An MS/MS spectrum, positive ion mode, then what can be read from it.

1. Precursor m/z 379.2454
strong (>30%): 379.2469 [precursor]
medium (5-30%): 93.0699 [C7H9+] 97.0648 [C6H9O+] 111.0805 [C7H11O+] 185.0421 [C6H10NaO5+ (C14H26 lost)] 189.0910 [C12H13O2+ (C8H23NaO3 lost)] 217.1215 333.0282 361.2010 361.2368
Call: Likely formula C20H36O5 ([M+Na]+, ion C20H36NaO5+). Estimated probability 0.76. Retention time: 268 s.

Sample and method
Species: Alternaria
MS platform: Q Exactive
Method: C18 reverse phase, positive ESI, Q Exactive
Time: 3 weeks
Extract: ethyl acetate
Material: fungal culture extract
Project: Chemical and Genetic Fungal Diversity
Repository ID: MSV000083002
